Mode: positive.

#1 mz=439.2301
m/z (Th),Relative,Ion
107.085,3,C8H11+
121.101,2,C9H13+
163.149,2,C12H19+
177.163,4,C13H21+
199.169,14,C12H23O2+
217.194,2,C16H25+
259.166,2,C15H24NaO2+ (loss of C6H12O6)
319.186,7,C17H28NaO4+ (loss of C4H8O4)
320.191,3,
377.225,4,
379.206,15,C19H32NaO6+ (loss of C2H4O2)
380.212,3,
421.345,2,
423.331,4,
424.336,2,
437.191,2,
437.251,21,
439.231,100,precursor
-> C21H36NaO8+; most likely C21H36O8 as [M+Na]+. No structure assigned. Class: Carboxylic acids and derivatives. Confidence 0.94. Elutes at 341 s.

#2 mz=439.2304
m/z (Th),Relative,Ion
81.070,2,C6H9+
95.085,1,C7H11+
107.085,1,C8H11+
121.103,1,
135.117,3,C10H15+
159.115,1,
177.163,5,C13H21+
199.169,3,C12H23O2+
259.164,1,
317.211,1,C20H29O3+ (loss of CH7NaO5)
319.185,6,C17H28NaO4+ (loss of C4H8O4)
377.230,2,C20H34NaO5+ (loss of CH2O3)
379.210,13,
380.211,3,
421.346,2,
423.330,3,
437.251,16,
439.230,100,precursor
-> C21H36NaO8+; most likely C21H36O8 as [M+Na]+. No structure assigned. Class: Carboxylic acids and derivatives. Confidence 0.95. Elutes at 341 s.

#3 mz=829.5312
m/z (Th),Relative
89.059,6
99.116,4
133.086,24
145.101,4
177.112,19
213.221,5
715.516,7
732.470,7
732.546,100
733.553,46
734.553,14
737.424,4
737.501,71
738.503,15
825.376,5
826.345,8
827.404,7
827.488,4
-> Fragments with one fitting formula: 133.086 C6H13O3+, 89.059 C4H9O2+. No formula scored well. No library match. Elutes at 343 s.

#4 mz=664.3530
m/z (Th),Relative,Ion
95.085,10,C7H11+
119.084,11,
133.086,8,C6H13O3+
145.100,10,
157.100,14,C12H13+
159.116,8,C12H15+
171.117,13,C13H15+
177.111,9,
227.179,100,C17H23+
228.183,24,
287.199,35,C19H27O2+
347.218,26,
525.303,9,C28H45O9+ (loss of C3H9NO5)
527.288,12,C30H41NO7+•
585.325,9,C30H49O11+ (loss of CH5NO3)
587.303,75,C29H47O12+ (loss of C2H7NO2)
588.311,24,C29H48O12+•
664.353,23,precursor
-> Ion formula probably C31H54NO14+. Another ion of the same compound would help confirm this. Confidence 0.78. Elutes at 344 s.

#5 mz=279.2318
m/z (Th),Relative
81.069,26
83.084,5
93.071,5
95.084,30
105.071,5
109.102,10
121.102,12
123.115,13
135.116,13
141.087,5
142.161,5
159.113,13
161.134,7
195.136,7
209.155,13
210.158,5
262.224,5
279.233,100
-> Fragments with one fitting formula: 135.116 C10H15+, 121.102 C9H13+, 109.102 C8H13+, 93.071 C7H9+, 81.069 C6H9+. No formula scored well. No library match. Elutes at 345 s.

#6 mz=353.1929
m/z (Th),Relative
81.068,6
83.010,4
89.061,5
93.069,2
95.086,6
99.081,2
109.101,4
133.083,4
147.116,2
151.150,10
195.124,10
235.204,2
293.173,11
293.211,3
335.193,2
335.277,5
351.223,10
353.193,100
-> Ion formula probably C17H30NaO6+. Elutes at 345 s.

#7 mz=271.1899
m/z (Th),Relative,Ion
79.053,7,
81.069,14,C6H9+ (loss of C9H18O4)
85.063,3,
95.046,4,
95.084,46,
98.976,3,
109.101,19,C8H13+ (loss of C7H14O4)
139.109,3,
142.136,5,
151.147,100,C11H19+ (loss of C4H8O4)
152.151,5,
158.191,12,
163.146,3,
178.040,3,
211.166,9,
212.175,3,
235.209,3,
243.150,4,
-> The ion is C15H27O4+. A better scan would help confirm this. Confidence 0.94. Elutes at 345 s.
Possible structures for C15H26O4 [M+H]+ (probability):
methyl 2-acetyloxy-1-hexylcyclopentane-1-carboxylate, CCCCCCC1(C(=O)OC)CCCC1OC(C)=O, p=10%
CC(=O)OCCC1C(C)(C)CCCC1(C)OC(C)=O, p=6%
COC(=O)CCC1(C)C(C(=O)OC)CCC(C)C1C, p=4%
something else, p=80%

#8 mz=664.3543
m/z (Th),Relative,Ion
95.085,8,C7H11+
133.086,11,C6H13O3+
145.102,8,C11H13+
157.101,8,C12H13+
171.116,11,C13H15+
185.132,8,C14H17+
227.179,100,C17H23+
228.183,12,
287.196,24,
335.189,9,
347.220,21,C21H31O4+
527.285,7,C27H43O10+ (loss of C4H11NO4)
583.443,8,
587.307,72,C29H47O12+ (loss of C2H7NO2)
588.311,23,
609.291,9,
617.436,9,
664.350,18,precursor
-> Ion formula probably C31H54NO14+. Another ion of the same compound would help confirm this. Confidence 0.78. Elutes at 346 s.

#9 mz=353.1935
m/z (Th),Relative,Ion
79.054,3,C6H7+
85.064,2,C5H9O+
89.059,2,C4H9O2+
95.084,9,C7H11+
109.101,5,C8H13+
151.147,7,C11H19+
169.159,2,C11H21O+ (loss of C6H9NaO5)
177.164,2,C13H21+ (loss of C4H9NaO6)
195.124,10,
215.176,2,
233.146,2,
233.206,2,
293.173,11,
294.173,3,
335.280,6,
351.212,14,
351.335,2,
353.194,100,precursor
-> Ion formula probably C17H30NaO6+. Confidence 0.60. Elutes at 346 s.

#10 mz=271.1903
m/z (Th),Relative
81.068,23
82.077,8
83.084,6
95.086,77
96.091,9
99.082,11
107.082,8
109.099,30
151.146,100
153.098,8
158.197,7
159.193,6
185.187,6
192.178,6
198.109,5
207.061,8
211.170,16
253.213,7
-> The ion is C15H27O4+. A better scan would help confirm this. Elutes at 346 s.

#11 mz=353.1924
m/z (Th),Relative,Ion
83.012,1,C4H3O2+
89.060,2,C4H9O2+
95.085,7,C7H11+
109.100,2,
151.147,7,C11H19+
152.149,2,
177.115,2,
192.182,1,
195.123,7,C8H19O5+ (loss of C9H11NaO)
271.195,1,
291.191,3,C16H28NaO3+ (loss of CH2O3)
293.173,7,
294.173,1,
295.226,2,
335.279,7,
336.279,2,
351.215,15,
353.193,100,precursor
-> Ion formula probably C17H30NaO6+. A better scan would help confirm this. Confidence 0.81. Elutes at 347 s.

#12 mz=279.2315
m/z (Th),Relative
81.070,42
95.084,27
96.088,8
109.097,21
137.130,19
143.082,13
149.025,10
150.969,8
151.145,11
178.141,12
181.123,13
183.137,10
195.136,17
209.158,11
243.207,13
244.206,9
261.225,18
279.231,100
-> The ion is C18H31O2+. Elutes at 347 s.

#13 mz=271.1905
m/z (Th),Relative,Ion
79.056,9,
81.065,6,
83.086,5,C6H11+ (loss of C9H16O4)
95.085,42,C7H11+ (loss of C8H16O4)
97.101,7,C7H13+ (loss of C8H14O4)
109.099,47,
111.110,6,
119.083,8,
123.114,7,
139.109,9,
151.148,100,C11H19+ (loss of C4H8O4)
152.149,20,
158.190,8,
191.102,6,
191.183,8,
211.166,13,
221.123,9,
263.253,7,
-> The ion is C15H27O4+. A better scan would help confirm this. Confidence 0.94. Elutes at 347 s.
Possible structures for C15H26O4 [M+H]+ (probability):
methyl 2-acetyloxy-1-hexylcyclopentane-1-carboxylate, CCCCCCC1(C(=O)OC)CCCC1OC(C)=O, p=10%
CC(=O)OCCC1C(C)(C)CCCC1(C)OC(C)=O, p=6%
COC(=O)CCC1(C)C(C(=O)OC)CCC(C)C1C, p=4%
something else, p=80%

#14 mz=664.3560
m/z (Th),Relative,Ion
89.058,23,
133.085,13,C6H13O3+
143.088,12,
177.109,18,
227.179,100,C17H23+
228.184,19,
287.202,21,
288.202,10,
347.217,21,
525.302,9,C28H45O9+ (loss of C3H9NO5)
527.288,14,C30H41NO7+•
583.436,19,
585.324,12,C30H49O11+ (loss of CH5NO3)
587.305,88,C29H47O12+ (loss of C2H7NO2)
588.309,20,
617.436,12,
622.388,10,
664.354,20,precursor
-> Ion formula probably C31H54NO14+. Another ion of the same compound would help confirm this. Confidence 0.65. Elutes at 347 s.

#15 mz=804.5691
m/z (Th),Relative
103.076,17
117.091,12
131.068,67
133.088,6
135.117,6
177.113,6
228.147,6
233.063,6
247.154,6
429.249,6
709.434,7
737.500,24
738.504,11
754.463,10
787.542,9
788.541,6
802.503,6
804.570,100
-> Mass differences fit NH3 to 787.542. Fragments with one fitting formula: 135.117 C10H15+, 117.091 C6H13O2+, 103.076 C5H11O2+. No formula scored well. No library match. Elutes at 348 s.

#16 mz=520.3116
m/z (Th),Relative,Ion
89.060,15,C4H9O2+
119.085,30,C9H11+
121.100,18,C9H13+
133.100,23,C10H13+
147.117,43,C11H15+
161.131,20,
184.075,14,C12H10NO+
203.180,100,C15H23+
204.182,20,
261.221,22,C18H29O+
263.198,45,C17H27O2+
321.243,17,C20H33O3+ (loss of C5H13NO7)
323.224,50,C22H29NO+•
381.265,21,C22H37O5+ (loss of C3H9NO5)
383.242,88,C21H35O6+ (loss of C4H11NO4)
441.280,27,
443.266,97,C23H39O8+ (loss of C2H7NO2)
444.267,24,
-> Ion formula probably C25H46NO10+. A better scan would help confirm this. Confidence 0.79. Elutes at 349 s.

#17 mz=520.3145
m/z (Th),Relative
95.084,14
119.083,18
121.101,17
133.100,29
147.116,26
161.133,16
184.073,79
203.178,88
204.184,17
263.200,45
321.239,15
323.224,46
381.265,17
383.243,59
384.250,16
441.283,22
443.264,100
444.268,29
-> Fragments with one fitting formula: 147.116 C11H15+, 121.101 C9H13+. No formula scored well. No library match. Elutes at 350 s.

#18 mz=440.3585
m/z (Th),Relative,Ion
85.100,5,C6H13+
89.059,44,C4H9O2+
121.100,7,
133.085,38,C6H13O3+
147.114,4,
177.113,16,
195.121,6,C8H19O5+
203.177,10,
219.174,5,C15H23O+
273.243,6,
283.175,81,C12H27O7+ (loss of C10H23N)
284.178,12,
422.353,4,
423.333,100,C22H47O7+ (loss of NH3)
424.334,18,
433.192,5,
438.256,5,
440.359,39,precursor
-> Tentatively CCCCCCCCCCOCCOCCOCCOCCOCCOCCO or a related isomer (C22H46O7, [M+NH4]+). Confidence 0.61. Elutes at 352 s.
Possible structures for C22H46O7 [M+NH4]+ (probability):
CCCCCCCCCCOCCOCCOCCOCCOCCOCCO, p=61%
CC(C)CCCCCCCOCCOCCOCCOCCOCCOCCO, p=5%
CCCCCC(CCC)COCCOCCOCCOCCOCCOCCO, p=3%
something else, p=31%

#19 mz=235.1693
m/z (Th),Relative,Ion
123.044,1,C7H7O2+ (loss of C8H16)
163.079,1,
179.106,13,C11H15O2+ (loss of C4H8)
180.104,1,
219.140,1,
220.878,1,
232.205,1,
235.169,100,precursor
-> [M+H]+ of C15H22O2, probably 3,5-Ditert-butyl-4-hydroxybenzaldehyde, CC(C)(C)c1cc(C=O)cc(C(C)(C)C)c1O. A better scan would help confirm this. Confidence 0.74. Elutes at 352 s.
Possible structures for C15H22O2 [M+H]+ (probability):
3,5-Ditert-butyl-4-hydroxybenzaldehyde, CC(C)(C)c1cc(C=O)cc(C(C)(C)C)c1O, p=74%
3,5-Di-tert-butylsalicylaldehyde, CC(C)(C)c1cc(C=O)c(O)c(C(C)(C)C)c1, p=11%
something else, p=15%

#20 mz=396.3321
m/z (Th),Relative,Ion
85.101,6,C6H13+
89.059,35,C4H9O2+
133.085,39,C6H13O3+
141.163,5,C10H21+
151.098,3,
177.111,16,
195.123,5,C8H19O5+
221.135,3,
239.148,94,C10H23O6+ (loss of C10H23N)
240.153,11,
273.243,2,
379.305,100,C20H43O6+ (loss of NH3)
380.309,16,
381.304,3,
396.334,12,precursor
-> Tentatively 2-[2-[2-[2-(2-decoxyethoxy)ethoxy]ethoxy]ethoxy]ethanol, CCCCCCCCCCOCCOCCOCCOCCOCCO or a related isomer (C20H42O6, [M+NH4]+). Class: Organooxygen compounds. Confidence 0.55. Elutes at 352 s.
Possible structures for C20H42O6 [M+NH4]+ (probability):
2-[2-[2-[2-(2-decoxyethoxy)ethoxy]ethoxy]ethoxy]ethanol, CCCCCCCCCCOCCOCCOCCOCCOCCO, p=55%
CCCCC(C)CCCCOCCOCCOCCOCCOCCO, p=6%
CCCCCC(CCC)COCCOCCOCCOCCOCCO, p=4%
something else, p=35%

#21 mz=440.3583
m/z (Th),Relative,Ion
85.101,5,C6H13+
89.059,22,C4H9O2+
133.085,28,C6H13O3+
177.112,11,
177.164,3,
203.176,3,
229.214,4,
239.146,3,
273.241,5,
283.174,35,C12H27O7+ (loss of C10H23N)
284.178,3,
287.233,6,
421.346,5,
423.331,100,C22H47O7+ (loss of NH3)
424.334,20,
425.339,4,
438.254,3,
440.358,40,precursor
-> Tentatively CCCCCCCCCCOCCOCCOCCOCCOCCOCCO or a related isomer (C22H46O7, [M+NH4]+). Class: Organooxygen compounds. Confidence 0.61. Elutes at 353 s.
Possible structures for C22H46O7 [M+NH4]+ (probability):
CCCCCCCCCCOCCOCCOCCOCCOCCOCCO, p=61%
CC(C)CCCCCCCOCCOCCOCCOCCOCCOCCO, p=5%
CCCCCC(CCC)COCCOCCOCCOCCOCCOCCO, p=3%
something else, p=31%

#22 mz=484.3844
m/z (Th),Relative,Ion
85.101,7,C6H13+
89.059,27,C4H9O2+
133.086,37,C6H13O3+
141.164,4,
177.112,18,
221.139,9,C10H21O5+
229.215,7,C14H29O2+
273.242,7,
309.184,3,
310.311,17,
311.312,4,
327.200,34,C14H31O8+ (loss of C10H23N)
328.204,6,
467.357,100,C24H51O8+ (loss of NH3)
468.363,25,
469.364,4,
482.356,5,
484.386,65,precursor
-> Tentatively CCCCCCCCCCOCCOCCOCCOCCOCCOCCOCCO or a related isomer (C24H50O8, [M+NH4]+). Confidence 0.57. Elutes at 353 s.
Possible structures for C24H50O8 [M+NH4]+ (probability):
CCCCCCCCCCOCCOCCOCCOCCOCCOCCOCCO, p=57%
CC(C)CCCCCCCOCCOCCOCCOCCOCCOCCOCCO, p=6%
something else, p=37%

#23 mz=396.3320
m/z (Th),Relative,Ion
83.086,3,
85.099,7,
89.059,29,C4H9O2+
133.086,23,C6H13O3+
141.163,3,
151.094,3,
177.111,12,
195.123,2,
229.216,2,
239.148,36,C10H23O6+ (loss of C10H23N)
240.153,6,
273.241,2,
379.305,100,C20H43O6+ (loss of NH3)
380.310,20,
396.331,10,precursor
-> Tentatively 2-[2-[2-[2-(2-decoxyethoxy)ethoxy]ethoxy]ethoxy]ethanol, CCCCCCCCCCOCCOCCOCCOCCOCCO or a related isomer (C20H42O6, [M+NH4]+). Class: Organooxygen compounds. Confidence 0.53. Elutes at 354 s.
Possible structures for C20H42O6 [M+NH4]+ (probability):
2-[2-[2-[2-(2-decoxyethoxy)ethoxy]ethoxy]ethoxy]ethanol, CCCCCCCCCCOCCOCCOCCOCCOCCO, p=53%
CCCCC(C)CCCCOCCOCCOCCOCCOCCO, p=6%
CCCCCC(CCC)COCCOCCOCCOCCOCCO, p=4%
something else, p=37%

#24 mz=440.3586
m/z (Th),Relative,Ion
85.100,4,C6H13+
89.059,15,C4H9O2+
121.101,4,C9H13+
133.085,19,C6H13O3+
141.161,4,
177.111,10,
177.162,9,C13H21+
185.189,4,
229.216,8,C14H29O2+
283.174,39,C12H27O7+ (loss of C10H23N)
284.176,6,
287.236,4,
379.209,8,
421.346,4,
423.332,100,C22H47O7+ (loss of NH3)
424.334,22,
438.250,5,
440.358,36,precursor
-> Tentatively CCCCCCCCCCOCCOCCOCCOCCOCCOCCO or a related isomer (C22H46O7, [M+NH4]+). Class: Organooxygen compounds. Confidence 0.61. Elutes at 354 s.
Possible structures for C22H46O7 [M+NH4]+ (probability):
CCCCCCCCCCOCCOCCOCCOCCOCCOCCO, p=61%
CC(C)CCCCCCCOCCOCCOCCOCCOCCOCCO, p=5%
CCCCCC(CCC)COCCOCCOCCOCCOCCOCCO, p=3%
something else, p=31%

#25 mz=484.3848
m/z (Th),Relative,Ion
85.100,8,
89.059,31,C4H9O2+
133.085,44,C6H13O3+
141.163,4,C10H21+
177.110,20,
229.217,6,C14H29O2+
273.239,6,
310.310,34,
311.312,10,
327.203,25,C14H31O8+ (loss of C10H23N)
328.205,8,
340.295,11,
341.182,3,
341.303,5,C21H41O3+ (loss of C3H13NO5)
467.357,100,C24H51O8+ (loss of NH3)
468.362,27,
481.304,4,
484.387,56,precursor
-> Tentatively CCCCCCCCCCOCCOCCOCCOCCOCCOCCOCCO or a related isomer (C24H50O8, [M+NH4]+). Class: Organooxygen compounds. Confidence 0.56. Elutes at 354 s.
Possible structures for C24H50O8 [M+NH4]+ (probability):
CCCCCCCCCCOCCOCCOCCOCCOCCOCCOCCO, p=56%
CC(C)CCCCCCCOCCOCCOCCOCCOCCOCCOCCO, p=6%
something else, p=38%

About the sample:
Sample origin: Homo sapiens
Mass spectrometer: maXis
Study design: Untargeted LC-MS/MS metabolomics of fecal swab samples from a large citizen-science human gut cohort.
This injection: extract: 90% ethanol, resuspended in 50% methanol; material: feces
Project: AmericanGut3K dataset
Accession: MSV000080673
